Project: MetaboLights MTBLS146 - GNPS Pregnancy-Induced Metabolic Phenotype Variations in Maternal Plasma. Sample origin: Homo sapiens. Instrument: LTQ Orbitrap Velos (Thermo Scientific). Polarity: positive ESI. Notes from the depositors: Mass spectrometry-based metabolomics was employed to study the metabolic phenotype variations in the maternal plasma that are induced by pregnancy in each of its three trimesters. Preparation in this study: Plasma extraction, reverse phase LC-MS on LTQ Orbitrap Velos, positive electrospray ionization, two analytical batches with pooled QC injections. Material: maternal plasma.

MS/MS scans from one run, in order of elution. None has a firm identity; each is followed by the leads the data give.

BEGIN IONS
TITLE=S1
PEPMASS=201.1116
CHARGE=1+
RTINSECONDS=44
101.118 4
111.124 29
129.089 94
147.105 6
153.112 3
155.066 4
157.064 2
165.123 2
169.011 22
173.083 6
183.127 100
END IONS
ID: Best ion formula, uncertain: C10H17O4+. A better scan would help confirm this. Much of the strong signal is not assigned to this ion.

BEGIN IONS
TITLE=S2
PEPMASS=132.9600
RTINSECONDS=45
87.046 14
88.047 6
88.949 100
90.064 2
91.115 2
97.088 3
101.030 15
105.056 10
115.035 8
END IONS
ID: Reads as inorganic or metal-containing ion. A better scan would help confirm this. (p = 0.78)

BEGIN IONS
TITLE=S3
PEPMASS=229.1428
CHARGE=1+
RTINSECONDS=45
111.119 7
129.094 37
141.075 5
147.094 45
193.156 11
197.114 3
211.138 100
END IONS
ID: Best ion formula, uncertain: C12H21O4+. Much of the strong signal is not assigned to this ion.

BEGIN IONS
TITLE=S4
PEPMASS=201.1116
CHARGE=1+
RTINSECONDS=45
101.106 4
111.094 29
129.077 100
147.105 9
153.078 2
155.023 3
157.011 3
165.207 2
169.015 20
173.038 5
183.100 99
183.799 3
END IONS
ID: Best ion formula, uncertain: C10H17O4+. A better scan would help confirm this. Much of the strong signal is not assigned to this ion.

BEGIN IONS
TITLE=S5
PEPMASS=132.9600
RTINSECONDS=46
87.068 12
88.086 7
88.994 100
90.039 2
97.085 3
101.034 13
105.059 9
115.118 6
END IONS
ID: Reads as inorganic or metal-containing ion. A better scan would help confirm this. (p = 0.78)

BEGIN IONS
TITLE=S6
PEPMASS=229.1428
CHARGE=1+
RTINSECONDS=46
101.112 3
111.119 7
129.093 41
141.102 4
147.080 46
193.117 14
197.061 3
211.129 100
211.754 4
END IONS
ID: Best ion formula, uncertain: C12H21O4+. A better scan would help confirm this.

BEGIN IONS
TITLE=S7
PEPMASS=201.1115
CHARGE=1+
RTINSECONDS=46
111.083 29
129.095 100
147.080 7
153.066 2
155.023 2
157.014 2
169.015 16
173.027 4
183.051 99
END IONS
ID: Best ion formula, uncertain: C10H17O4+. A better scan would help confirm this. Much of the strong signal is not assigned to this ion.

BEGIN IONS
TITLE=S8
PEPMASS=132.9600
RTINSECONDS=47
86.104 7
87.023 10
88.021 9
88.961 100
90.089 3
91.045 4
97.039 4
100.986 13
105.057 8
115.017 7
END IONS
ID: Reads as inorganic or metal-containing ion. (p = 0.80)

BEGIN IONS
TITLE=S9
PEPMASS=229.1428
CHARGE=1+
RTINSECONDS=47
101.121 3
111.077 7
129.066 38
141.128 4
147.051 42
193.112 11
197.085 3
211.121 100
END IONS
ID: Best ion formula, uncertain: C12H21O4+. A better scan would help confirm this. Much of the strong signal is not assigned to this ion.

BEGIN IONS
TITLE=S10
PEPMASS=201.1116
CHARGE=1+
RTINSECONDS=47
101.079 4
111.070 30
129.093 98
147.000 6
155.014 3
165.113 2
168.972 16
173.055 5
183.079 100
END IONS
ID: Best ion formula, uncertain: C10H17O4+. A better scan would help confirm this. Much of the strong signal is not assigned to this ion.

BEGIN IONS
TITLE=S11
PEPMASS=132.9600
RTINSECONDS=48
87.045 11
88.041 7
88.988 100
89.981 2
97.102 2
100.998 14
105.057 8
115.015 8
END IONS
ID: Reads as inorganic or metal-containing ion. A better scan would help confirm this. (p = 0.78)

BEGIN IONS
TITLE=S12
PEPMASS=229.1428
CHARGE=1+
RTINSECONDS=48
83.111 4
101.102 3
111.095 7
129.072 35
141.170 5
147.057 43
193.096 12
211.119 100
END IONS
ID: Ion formula C12H21O4+; adduct and structure open. A better scan would help confirm this. Much of the strong signal is not assigned to this ion.

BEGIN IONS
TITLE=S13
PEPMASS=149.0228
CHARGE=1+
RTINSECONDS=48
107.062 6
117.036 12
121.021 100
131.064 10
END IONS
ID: Best ion formula, uncertain: C8H5O3+. A better scan would help confirm this. Much of the strong signal is not assigned to this ion.

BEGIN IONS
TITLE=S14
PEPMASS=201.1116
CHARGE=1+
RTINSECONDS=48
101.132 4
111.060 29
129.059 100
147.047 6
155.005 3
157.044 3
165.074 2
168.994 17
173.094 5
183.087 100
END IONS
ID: Best ion formula, uncertain: C10H17O4+. A better scan would help confirm this. Much of the strong signal is not assigned to this ion.

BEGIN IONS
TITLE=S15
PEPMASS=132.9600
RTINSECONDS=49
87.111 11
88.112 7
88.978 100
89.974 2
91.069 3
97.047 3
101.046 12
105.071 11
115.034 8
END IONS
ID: Reads as inorganic or metal-containing ion. A better scan would help confirm this. (p = 0.78)

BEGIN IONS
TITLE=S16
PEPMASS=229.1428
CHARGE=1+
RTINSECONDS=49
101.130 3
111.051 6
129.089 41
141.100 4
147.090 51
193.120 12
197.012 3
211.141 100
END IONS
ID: Best ion formula, uncertain: C12H21O4+. A better scan would help confirm this. Much of the strong signal is not assigned to this ion.

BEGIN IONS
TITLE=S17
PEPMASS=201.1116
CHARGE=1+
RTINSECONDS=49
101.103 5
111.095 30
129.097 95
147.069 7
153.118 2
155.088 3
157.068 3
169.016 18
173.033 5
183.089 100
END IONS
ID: Best ion formula, uncertain: C10H17O4+. A better scan would help confirm this. Much of the strong signal is not assigned to this ion.

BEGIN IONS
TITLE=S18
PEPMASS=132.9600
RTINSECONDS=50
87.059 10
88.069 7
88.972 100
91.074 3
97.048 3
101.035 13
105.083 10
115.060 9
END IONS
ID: Reads as inorganic or metal-containing ion. A better scan would help confirm this. (p = 0.78)

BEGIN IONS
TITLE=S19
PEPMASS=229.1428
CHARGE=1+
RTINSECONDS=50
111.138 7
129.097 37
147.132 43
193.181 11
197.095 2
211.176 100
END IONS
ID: Best ion formula, uncertain: C12H21O4+. A better scan would help confirm this. Much of the strong signal is not assigned to this ion.

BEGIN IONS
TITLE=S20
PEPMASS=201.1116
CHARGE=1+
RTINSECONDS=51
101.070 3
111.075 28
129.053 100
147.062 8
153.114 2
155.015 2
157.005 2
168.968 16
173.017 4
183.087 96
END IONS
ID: Best ion formula, uncertain: C10H17O4+. A better scan would help confirm this. Much of the strong signal is not assigned to this ion.

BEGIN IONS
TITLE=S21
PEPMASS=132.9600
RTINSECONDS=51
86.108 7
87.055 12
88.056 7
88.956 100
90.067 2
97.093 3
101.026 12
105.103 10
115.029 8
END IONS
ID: Reads as inorganic or metal-containing ion. A better scan would help confirm this. (p = 0.78)

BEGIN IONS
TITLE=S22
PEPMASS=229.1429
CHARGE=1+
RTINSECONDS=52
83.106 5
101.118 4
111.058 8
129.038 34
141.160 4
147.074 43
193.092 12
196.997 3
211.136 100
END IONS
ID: Best ion formula, uncertain: C12H21O4+. A better scan would help confirm this.

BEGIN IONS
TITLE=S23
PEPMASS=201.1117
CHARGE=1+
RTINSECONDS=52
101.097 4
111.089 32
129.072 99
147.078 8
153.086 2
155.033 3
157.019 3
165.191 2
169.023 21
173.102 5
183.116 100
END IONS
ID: Best ion formula, uncertain: C10H17O4+. A better scan would help confirm this. Much of the strong signal is not assigned to this ion.

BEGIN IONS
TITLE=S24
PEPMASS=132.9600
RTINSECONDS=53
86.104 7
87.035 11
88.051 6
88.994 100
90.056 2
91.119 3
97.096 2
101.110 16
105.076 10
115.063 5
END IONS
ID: Reads as inorganic or metal-containing ion. A better scan would help confirm this. (p = 0.78)

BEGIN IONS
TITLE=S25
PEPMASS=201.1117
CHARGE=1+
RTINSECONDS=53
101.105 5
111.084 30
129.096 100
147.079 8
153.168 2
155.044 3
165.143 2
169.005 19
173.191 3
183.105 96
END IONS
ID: Best ion formula, uncertain: C10H17O4+. A better scan would help confirm this. Much of the strong signal is not assigned to this ion.

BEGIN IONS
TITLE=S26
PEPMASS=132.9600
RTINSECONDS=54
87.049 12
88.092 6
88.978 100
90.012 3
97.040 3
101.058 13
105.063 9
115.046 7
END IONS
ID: Reads as inorganic or metal-containing ion. A better scan would help confirm this. (p = 0.78)

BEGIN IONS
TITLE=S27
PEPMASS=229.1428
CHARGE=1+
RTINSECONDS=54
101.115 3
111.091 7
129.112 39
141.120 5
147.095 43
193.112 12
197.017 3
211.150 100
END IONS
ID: Best ion formula, uncertain: C12H21O4+. A better scan would help confirm this. Much of the strong signal is not assigned to this ion.

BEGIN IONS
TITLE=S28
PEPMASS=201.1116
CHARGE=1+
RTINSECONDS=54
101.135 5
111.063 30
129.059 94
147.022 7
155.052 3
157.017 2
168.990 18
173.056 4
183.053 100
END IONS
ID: Best ion formula, uncertain: C10H17O4+. A better scan would help confirm this. Much of the strong signal is not assigned to this ion.

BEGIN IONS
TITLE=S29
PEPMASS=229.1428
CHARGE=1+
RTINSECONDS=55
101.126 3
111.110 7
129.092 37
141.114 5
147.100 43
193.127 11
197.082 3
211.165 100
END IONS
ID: Best ion formula, uncertain: C12H21O4+. A better scan would help confirm this. Much of the strong signal is not assigned to this ion.
